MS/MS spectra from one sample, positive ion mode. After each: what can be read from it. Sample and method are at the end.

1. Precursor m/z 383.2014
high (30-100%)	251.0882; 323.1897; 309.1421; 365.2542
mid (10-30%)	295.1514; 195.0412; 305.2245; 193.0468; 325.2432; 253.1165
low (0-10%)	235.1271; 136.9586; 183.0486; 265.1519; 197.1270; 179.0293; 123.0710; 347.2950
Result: Ion formula probably C18H32NaO7+. This scan alone may not settle the call. Much of the strong signal is not assigned to this ion. tR 5.2 min.

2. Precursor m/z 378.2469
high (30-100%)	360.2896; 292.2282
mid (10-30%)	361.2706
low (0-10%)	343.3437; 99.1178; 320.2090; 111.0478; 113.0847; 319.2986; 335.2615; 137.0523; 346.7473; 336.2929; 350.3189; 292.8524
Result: Ion formula probably C18H36NO7+. Another ion of the same compound would help confirm this. Much of the strong signal is not assigned to this ion. tR 5.3 min.

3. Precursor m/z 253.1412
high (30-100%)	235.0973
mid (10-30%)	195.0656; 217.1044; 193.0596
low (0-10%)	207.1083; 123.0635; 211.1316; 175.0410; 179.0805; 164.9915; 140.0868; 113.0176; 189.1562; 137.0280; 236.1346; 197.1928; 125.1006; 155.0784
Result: Composition C14H21O4+; not identified further. This scan alone may not settle the call. Much of the strong signal is not assigned to this ion. tR 5.3 min.

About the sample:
Source: Homo sapiens
Mass spectrometer: LTQ Orbitrap Velos
Sample: material: Calu-3 2B4 cells; time: 18 hours; method: lipidomics, positive mode; treatment: mock infection
Project: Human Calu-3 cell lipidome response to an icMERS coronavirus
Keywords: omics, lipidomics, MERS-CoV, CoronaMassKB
